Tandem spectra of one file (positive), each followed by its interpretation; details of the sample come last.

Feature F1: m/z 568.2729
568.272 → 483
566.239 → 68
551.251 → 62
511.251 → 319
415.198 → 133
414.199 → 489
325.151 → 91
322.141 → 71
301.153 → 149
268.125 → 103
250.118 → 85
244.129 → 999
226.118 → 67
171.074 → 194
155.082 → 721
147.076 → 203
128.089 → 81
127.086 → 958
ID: Likely formula C24H37N7O9 ([M+H]+, ion C24H38N7O9+). Likely class: Polypeptides. Estimated probability 0.89. It comes off at 1.0 min.
Chance of each structure for C24H37N7O9 [M+H]+: NCC(=O)N1CCCC1C(=O)N1CC(O)CC1C(=O)NCC(=O)N1CCCC1C(=O)NC(CCC(N)=O)C(=O)O (in silico) 11%; other 89%

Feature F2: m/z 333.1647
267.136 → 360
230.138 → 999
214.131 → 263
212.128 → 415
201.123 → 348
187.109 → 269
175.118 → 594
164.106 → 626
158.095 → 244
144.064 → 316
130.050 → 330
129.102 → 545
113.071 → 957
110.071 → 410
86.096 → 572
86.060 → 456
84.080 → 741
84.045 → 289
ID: Losses from the precursor: C5H8O4 to 201.123. Assigned ions: 230.138 C11H20NO4+, 113.071 C5H9N2O+, 86.096 C5H12N+, 84.080 C5H10N+. Ion formula probably C14H25N2O7+. Estimated probability 0.59. It comes off at 1.0 min.

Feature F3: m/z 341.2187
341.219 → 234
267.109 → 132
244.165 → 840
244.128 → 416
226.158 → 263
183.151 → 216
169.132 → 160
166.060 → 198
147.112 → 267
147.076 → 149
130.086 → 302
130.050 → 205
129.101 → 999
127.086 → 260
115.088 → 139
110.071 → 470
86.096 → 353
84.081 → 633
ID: Fragment formulas: 244.165 C11H22N3O3+, 84.081 C5H10N+. Likely formula C16H28N4O4 ([M+H]+, ion C16H29N4O4+). Estimated probability 0.79. It comes off at 1.0 min.
Chance of each structure for C16H28N4O4 [M+H]+: prolylprolyllysine, NCCCCC(NC(=O)C1CCCN1C(=O)C1CCCN1)C(=O)O 10%; other 90%

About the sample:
Species: Bacteroides fragilis
Mass spectrometer: maXis
Method: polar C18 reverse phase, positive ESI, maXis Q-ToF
Time: 72 h anaerobic incubation
Extract: methanol
Strain: Bacteroides fragilis CL03T12C07
Medium: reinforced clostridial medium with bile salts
Material: bacterial culture
Title: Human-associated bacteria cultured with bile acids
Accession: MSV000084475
